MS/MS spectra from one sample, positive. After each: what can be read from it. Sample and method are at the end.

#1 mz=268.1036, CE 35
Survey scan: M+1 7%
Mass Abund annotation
136.0619 1.00 C5H6N5+
268.1053 0.03 C10H14N5O4+ precursor
Interpretation: Tentative composition C10H14N5O4+. Estimated probability 0.50. Observed at 1302 s.

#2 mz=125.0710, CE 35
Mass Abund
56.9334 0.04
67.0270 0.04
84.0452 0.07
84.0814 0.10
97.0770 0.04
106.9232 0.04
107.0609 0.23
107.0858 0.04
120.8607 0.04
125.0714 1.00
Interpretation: Mass differences fit H2O to 107.0609. Low-mass fragments fit 97.0770 C5H9N2+, 84.0452 C4H6NO+. No confident formula. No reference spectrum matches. The spectrum may be mixed. Observed at 1296 s.

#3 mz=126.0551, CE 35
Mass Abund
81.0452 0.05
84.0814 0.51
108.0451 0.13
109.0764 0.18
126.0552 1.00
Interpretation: Ion C6H8NO2+, likely [M+H]+ of C6H7NO2; structure open. The spectrum may be mixed. Observed at 1275 s.

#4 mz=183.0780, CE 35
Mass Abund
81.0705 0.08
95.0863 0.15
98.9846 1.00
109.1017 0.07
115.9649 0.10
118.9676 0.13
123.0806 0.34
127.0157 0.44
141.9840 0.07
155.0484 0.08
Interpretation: Mass differences fit C4H8 to 127.0157. Low-mass fragments fit 95.0863 C7H11+. No confident formula. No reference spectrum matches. The spectrum may be mixed. Observed at 1270 s.

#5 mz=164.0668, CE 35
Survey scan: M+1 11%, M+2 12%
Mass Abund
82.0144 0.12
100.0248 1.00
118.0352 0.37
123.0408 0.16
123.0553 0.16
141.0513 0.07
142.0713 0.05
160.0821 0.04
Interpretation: Reads as magnesium adduct ion (MgC6H10N3O+). Estimated probability 0.56. Observed at 1275 s.

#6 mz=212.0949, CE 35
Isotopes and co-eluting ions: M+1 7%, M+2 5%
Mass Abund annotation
58.0660 0.01 C3H8N+
72.0814 0.02 C4H10N+
88.0764 0.01 C4H10NO+
90.0919 0.08 C4H12NO+
123.0113 0.05 C3H7O3S+ (loss of C4H11NO)
168.0688 0.03 C5H14NO3S+ (loss of C2H4O)
212.0951 1.00 C7H18NO4S+ precursor
Interpretation: Composition C7H18NO4S+; not identified further. Class: Organic sulfonic acids and derivatives. Estimated probability 1.00. Observed at 1245 s.
Possible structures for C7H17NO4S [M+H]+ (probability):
  0.30 C[N+](C)(CCO)CCCS(=O)(=O)[O-]
  0.70 something else

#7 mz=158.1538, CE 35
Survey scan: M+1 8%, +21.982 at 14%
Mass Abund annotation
58.0659 0.07 C3H8N+
70.0658 0.05 C4H8N+ (loss of C5H12O)
72.0814 0.09 C4H10N+ (loss of C5H10O)
95.0860 0.79 C7H11+ (loss of C2H9NO)
99.0809 0.10 C6H11O+ (loss of C3H9N)
100.0762 0.11 C5H10NO+ (loss of C4H10)
102.0920 0.09 C5H12NO+ (loss of C4H8)
123.0806 0.07
141.0915 0.06
158.1541 1.00 C9H20NO+ precursor
Interpretation: Ion C9H20NO+, likely [M+H]+ of C9H19NO; structure open. Estimated probability 0.72. Observed at 1262 s.

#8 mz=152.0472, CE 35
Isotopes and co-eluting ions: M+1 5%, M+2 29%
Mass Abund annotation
58.0659 0.11 C3H8N+ (loss of C3H3KO)
59.0737 0.08
89.0606 0.01
124.0760 0.01
134.0609 0.01
134.0965 0.03
135.0559 0.01
152.0473 1.00 C6H11KNO+ precursor
Interpretation: Tentatively Caprolactam, OC1=NCCCCC1 (C6H11NO, [M+K]+). This ion alone may not settle the call. Estimated probability 0.67. Observed at 1277 s.

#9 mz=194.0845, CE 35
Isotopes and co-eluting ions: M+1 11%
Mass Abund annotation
71.0737 0.05
72.0814 0.68 C4H10N+
123.0114 0.25 C3H7O3S+ (loss of C4H9N)
135.0445 0.16
135.1166 0.07
141.0217 0.06
148.1127 0.06
176.1068 0.05
177.1126 0.04
194.0846 1.00 C7H16NO3S+ precursor
Interpretation: Tentative composition C7H16NO3S+. Estimated probability 0.77. Observed at 1285 s.

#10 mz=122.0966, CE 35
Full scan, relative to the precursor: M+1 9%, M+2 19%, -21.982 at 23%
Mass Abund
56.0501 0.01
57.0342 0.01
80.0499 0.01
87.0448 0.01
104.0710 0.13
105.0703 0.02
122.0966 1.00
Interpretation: Composition C8H12N+; not identified further. Observed at 1315 s.

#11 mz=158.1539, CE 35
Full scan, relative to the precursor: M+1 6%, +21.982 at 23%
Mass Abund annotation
58.0658 0.08 C3H8N+
72.0816 0.11 C4H10N+ (loss of C5H10O)
92.9319 0.04
95.0859 0.78 C7H11+ (loss of C2H9NO)
99.0807 0.06 C6H11O+ (loss of C3H9N)
100.0765 0.08 C5H10NO+ (loss of C4H10)
102.0917 0.06 C5H12NO+ (loss of C4H8)
130.8383 0.04
141.0911 0.08
158.1539 1.00 C9H20NO+ precursor
Interpretation: Ion C9H20NO+, likely [M+H]+ of C9H19NO; structure open. Estimated probability 0.72. Observed at 1241 s.

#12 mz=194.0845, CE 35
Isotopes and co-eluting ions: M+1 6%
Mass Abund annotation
58.0658 0.04 C3H8N+
71.0734 0.04
72.0814 0.61 C4H10N+
111.0808 0.04 C7H11O+ (loss of H5NO2S)
123.0116 0.18 C3H7O3S+ (loss of C4H9N)
133.1437 0.04
135.0443 0.09
148.1124 0.05
194.0845 1.00 C7H16NO3S+ precursor
Interpretation: Ion C7H16NO3S+, likely [M+H-H2O]+ of C7H17NO4S; structure open. This scan alone may not settle the call. Estimated probability 0.71. Observed at 1313 s.
Possible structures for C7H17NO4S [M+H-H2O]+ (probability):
  0.32 3-[2-hydroxypropyl(methyl)amino]propane-1-sulfonic acid, CC(O)CN(C)CCCS(=O)(=O)O
  0.68 something else

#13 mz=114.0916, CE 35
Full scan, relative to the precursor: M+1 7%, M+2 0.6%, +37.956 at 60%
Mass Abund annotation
67.0548 0.01 C5H7+ (loss of CH5NO)
69.0706 0.02 C5H9+ (loss of CH3NO)
70.0660 0.01 C4H8N+ (loss of C2H4O)
72.0814 0.03 C4H10N+ (loss of C2H2O)
74.0971 0.01
79.0548 0.04 C6H7+ (loss of H2O + NH3)
96.0812 0.03 C6H10N+ (loss of H2O)
97.0654 0.01 C6H9O+ (loss of NH3)
114.0917 1.00 C6H12NO+ precursor
Interpretation: Likely Caprolactam, OC1=NCCCCC1 (C6H11NO, [M+H]+). Estimated probability 0.70. Observed at 1268 s.
Possible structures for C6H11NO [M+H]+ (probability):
  0.70 Caprolactam, OC1=NCCCCC1
  0.30 something else

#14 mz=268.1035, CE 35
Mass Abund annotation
136.0619 1.00 C5H6N5+
Interpretation: Ion C10H14N5O4+, likely [M+H]+ of C10H13N5O4; structure open. Estimated probability 0.70. Observed at 1249 s.
Possible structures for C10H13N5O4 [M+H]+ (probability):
  0.15 Adenosine, Nc1ncnc2c1ncn2C1OC(CO)C(O)C1O
  0.05 2-(hydroxymethyl)-5-(2-imino-1H-purin-9-yl)oxolane-3,4-diol, N=c1nc2c(c[nH]1)ncn2C1OC(CO)C(O)C1O
  0.04 Nc1nncc2c1ncn2C1OC(CO)C(O)C1O
  0.76 something else

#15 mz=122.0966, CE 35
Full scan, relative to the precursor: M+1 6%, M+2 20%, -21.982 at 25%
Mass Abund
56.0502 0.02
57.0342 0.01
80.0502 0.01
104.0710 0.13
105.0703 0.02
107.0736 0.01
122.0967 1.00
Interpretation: Composition C8H12N+; not identified further. Observed at 1273 s.

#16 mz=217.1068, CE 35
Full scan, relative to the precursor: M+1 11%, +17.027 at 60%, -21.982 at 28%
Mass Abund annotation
83.0496 0.12 C5H7O+
89.0601 0.13 C4H9O2+
101.0601 0.15 C5H9O2+
111.0444 0.50 C6H7O2+
127.0752 0.04 C7H11O2+ (loss of C3H6O3)
129.0547 0.27 C6H9O3+ (loss of C4H8O2)
155.0703 1.00 C8H11O3+ (loss of C2H6O2)
173.0810 0.91 C8H13O4+ (loss of C2H4O)
199.0972 0.06 C10H15O4+ (loss of H2O)
217.1071 0.53 C10H17O5+ precursor
Interpretation: Tentatively Lactone G (AA-DEG), O=C1CCCCC(=O)OCCOCCO1 (C10H16O5, [M+H]+). Estimated probability 0.62. Observed at 1279 s.
Possible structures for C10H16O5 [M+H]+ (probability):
  0.62 Lactone G (AA-DEG), O=C1CCCCC(=O)OCCOCCO1
  0.38 something else

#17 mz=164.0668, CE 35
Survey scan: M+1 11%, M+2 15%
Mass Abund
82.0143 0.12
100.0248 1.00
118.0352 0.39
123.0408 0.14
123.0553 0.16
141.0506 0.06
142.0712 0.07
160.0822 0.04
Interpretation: Reads as magnesium adduct ion (MgC6H10N3O+). Estimated probability 0.56. Observed at 1319 s.

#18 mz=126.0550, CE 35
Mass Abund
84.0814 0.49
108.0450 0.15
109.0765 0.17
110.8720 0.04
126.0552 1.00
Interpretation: Ion C6H8NO2+, likely [M+H]+ of C6H7NO2; structure open. The spectrum may be mixed. Observed at 1243 s.

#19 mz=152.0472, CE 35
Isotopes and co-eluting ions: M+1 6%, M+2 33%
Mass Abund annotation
58.0658 0.11 C3H8N+ (loss of C3H3KO)
59.0737 0.10
73.0652 0.01 C4H9O+ (loss of C2H2KN)
111.0557 0.01
111.0809 0.01
134.0602 0.01
134.0965 0.03
135.0554 0.01
135.1015 0.01
152.0473 1.00 C6H11KNO+ precursor
Interpretation: Tentatively Caprolactam, OC1=NCCCCC1 (C6H11NO, [M+K]+). This ion alone may not settle the call. Estimated probability 0.67. Observed at 1319 s.

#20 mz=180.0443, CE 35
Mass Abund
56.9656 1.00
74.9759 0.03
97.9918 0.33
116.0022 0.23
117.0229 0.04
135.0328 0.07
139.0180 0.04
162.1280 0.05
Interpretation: Reads as calcium adduct ion (CaC6H10N3O+). Estimated probability 0.90. Observed at 1281 s.

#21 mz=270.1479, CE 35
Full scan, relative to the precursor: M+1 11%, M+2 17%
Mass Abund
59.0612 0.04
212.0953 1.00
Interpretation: Candidate ion formulas, none certain: C9H24N3O4S+ (80% of fragment height). The first would be C9H23N3O4S as [M+H]+. Under C9H24N3O4S+: main product ions: 212.0953 C7H18NO4S+, 59.0612 C2H7N2+. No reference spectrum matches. Observed at 1270 s.

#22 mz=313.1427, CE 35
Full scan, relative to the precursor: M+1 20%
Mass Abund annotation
91.0547 1.00 C7H7+
149.0234 0.30 C8H5O3+
193.1343 0.06
Interpretation: [M+H]+ of C19H20O4; probably Benzyl butyl phthalate, CCCCOC(=O)c1ccccc1C(=O)OCc1ccccc1 or a near isomer. Class: Benzene and substituted derivatives. Estimated probability 0.86. Observed at 1281 s.
Possible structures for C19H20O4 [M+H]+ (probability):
  0.86 Benzyl butyl phthalate, CCCCOC(=O)c1ccccc1C(=O)OCc1ccccc1
  0.14 something else

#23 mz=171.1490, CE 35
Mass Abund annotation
67.0549 0.06 C5H7+
72.0451 0.30 C3H6NO+ (loss of C6H13N)
83.0860 0.09 C6H11+ (loss of C3H8N2O)
89.0714 0.53 C3H9N2O+ (loss of C6H10)
109.1016 0.17 C8H13+ (loss of CH6N2O)
111.0809 0.06 C7H11O+ (loss of C2H8N2)
125.1075 0.81 C7H13N2+ (loss of C2H6O)
130.1592 0.18
154.1228 0.13 C9H16NO+ (loss of NH3)
171.1492 1.00 C9H19N2O+ precursor
Interpretation: Ion C9H19N2O+, likely [M+H]+ of C9H18N2O; structure open. Estimated probability 0.86. The spectrum may be mixed. Observed at 1289 s.

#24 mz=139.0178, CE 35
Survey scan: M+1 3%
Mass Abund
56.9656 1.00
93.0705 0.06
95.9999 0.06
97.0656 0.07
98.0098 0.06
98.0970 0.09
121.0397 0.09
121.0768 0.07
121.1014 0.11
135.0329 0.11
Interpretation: Reads as calcium adduct ion (CaC4H7N2O+). This scan alone may not settle the call. Estimated probability 0.90. Observed at 1276 s.

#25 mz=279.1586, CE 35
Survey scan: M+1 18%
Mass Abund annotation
149.0234 1.00 C8H5O3+
209.0814 0.03
219.0581 0.03
Interpretation: Composition C16H23O4+; not identified further. This scan alone may not settle the call. Estimated probability 0.92. Observed at 1317 s.
Possible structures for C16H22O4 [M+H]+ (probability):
  0.18 Dibutyl phthalate, CCCCOC(=O)c1ccccc1C(=O)OCCCC
  0.04 Diisobutyl phthalate, CC(C)COC(=O)c1ccccc1C(=O)OCC(C)C
  0.04 Octyl hydrogen phthalate, CCCCCCCCOC(=O)c1ccccc1C(=O)O
  0.74 something else

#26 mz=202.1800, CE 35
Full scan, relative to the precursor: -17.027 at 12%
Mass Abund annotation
62.0608 0.10 C2H8NO+
79.0303 0.03
100.9446 0.03
102.0917 0.45 C5H12NO+
125.8912 0.04
128.9545 0.05
167.1071 0.08
202.1801 1.00 C11H24NO2+ precursor
Interpretation: [M+H]+ of C11H23NO2; probably 4-Hydroxy-1-(2-hydroxyethyl)-2,2,6,6-tetramethylpiperidine, CC1(C)CC(O)CC(C)(C)N1CCO or a near isomer. Estimated probability 0.82. Observed at 1313 s.
Possible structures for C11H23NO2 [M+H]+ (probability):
  0.28 4-Hydroxy-1-(2-hydroxyethyl)-2,2,6,6-tetramethylpiperidine, CC1(C)CC(O)CC(C)(C)N1CCO
  0.72 something else

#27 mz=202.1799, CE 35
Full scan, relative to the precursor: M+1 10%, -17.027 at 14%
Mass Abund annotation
58.0657 0.03 C3H8N+
62.0608 0.11 C2H8NO+
68.8883 0.03
77.9875 0.03
102.0917 0.36 C5H12NO+
128.9539 0.03
149.0963 0.06
167.1068 0.06
202.1803 1.00 C11H24NO2+ precursor
Interpretation: [M+H]+ of C11H23NO2; probably 4-Hydroxy-1-(2-hydroxyethyl)-2,2,6,6-tetramethylpiperidine, CC1(C)CC(O)CC(C)(C)N1CCO or a near isomer. Estimated probability 0.81. Observed at 1264 s.
Possible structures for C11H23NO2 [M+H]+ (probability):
  0.28 4-Hydroxy-1-(2-hydroxyethyl)-2,2,6,6-tetramethylpiperidine, CC1(C)CC(O)CC(C)(C)N1CCO
  0.72 something else

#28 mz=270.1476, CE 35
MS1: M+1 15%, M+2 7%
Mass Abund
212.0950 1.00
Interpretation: Candidate ion formulas, none certain: C9H24N3O4S+ (68% of fragment height). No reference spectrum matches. Observed at 1296 s.

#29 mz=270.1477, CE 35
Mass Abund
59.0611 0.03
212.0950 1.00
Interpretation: Candidate ion formulas, none certain: C9H24N3O4S+ (74% of fragment height). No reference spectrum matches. Observed at 1236 s.

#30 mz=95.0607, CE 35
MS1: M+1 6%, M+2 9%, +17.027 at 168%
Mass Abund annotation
53.9981 0.03
54.0345 0.03 C3H4N+ (loss of C2H3N)
54.0368 0.01
67.0549 0.03
68.0501 0.09 C4H6N+ (loss of HCN)
95.0608 1.00 C5H7N2+ precursor
Interpretation: Ion C5H7N2+, likely [M+H]+ of C5H6N2; structure open. Estimated probability 0.87. Observed at 1262 s.
Possible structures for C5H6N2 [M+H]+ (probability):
  0.30 2-methylpyrazine, Cc1cnccn1
  0.11 4-Methylpyrimidine, Cc1ccncn1
  0.04 1-Vinylimidazole, C=Cn1ccnc1
  0.55 something else

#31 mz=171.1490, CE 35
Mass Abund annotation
72.0450 0.31 C3H6NO+ (loss of C6H13N)
83.0860 0.11 C6H11+ (loss of C3H8N2O)
89.0714 0.65 C3H9N2O+ (loss of C6H10)
109.1016 0.16 C8H13+ (loss of CH6N2O)
125.1074 1.00 C7H13N2+ (loss of C2H6O)
126.0913 0.06 C7H12NO+ (loss of C2H7N)
130.1591 0.19
154.0867 0.06
154.1225 0.16 C9H16NO+ (loss of NH3)
171.1491 0.93 C9H19N2O+ precursor
Interpretation: Ion C9H19N2O+, likely [M+H]+ of C9H18N2O; structure open. Estimated probability 0.86. The spectrum may be mixed. Observed at 1238 s.

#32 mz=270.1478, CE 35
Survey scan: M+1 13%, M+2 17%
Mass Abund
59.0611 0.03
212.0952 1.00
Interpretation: Candidate ion formulas, none certain: C9H24N3O4S+ (75% of fragment height). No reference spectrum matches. Observed at 1317 s.

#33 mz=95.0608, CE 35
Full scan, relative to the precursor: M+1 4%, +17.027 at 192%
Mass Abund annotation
53.9981 0.02
54.0345 0.02 C3H4N+ (loss of C2H3N)
58.0623 0.01
67.0550 0.03
68.0501 0.09 C4H6N+ (loss of HCN)
88.0828 0.01
95.0608 1.00 C5H7N2+ precursor
Interpretation: Ion C5H7N2+, likely [M+H]+ of C5H6N2; structure open. Estimated probability 0.90. Observed at 1306 s.
Possible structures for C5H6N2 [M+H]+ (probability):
  0.15 Glutaronitrile, N#CCCCC#N
  0.07 2-methylpyrazine, Cc1cnccn1
  0.78 something else

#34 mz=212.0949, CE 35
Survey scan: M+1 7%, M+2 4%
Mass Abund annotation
58.0660 0.01 C3H8N+
72.0814 0.02 C4H10N+
90.0918 0.08 C4H12NO+
123.0112 0.05 C3H7O3S+ (loss of C4H11NO)
168.0688 0.03 C5H14NO3S+ (loss of C2H4O)
212.0951 1.00 C7H18NO4S+ precursor
Interpretation: Composition C7H18NO4S+; not identified further. Class: Organic sulfonic acids and derivatives. Estimated probability 1.00. Observed at 1266 s.
Possible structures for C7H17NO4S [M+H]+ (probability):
  0.30 C[N+](C)(CCO)CCCS(=O)(=O)[O-]
  0.70 something else
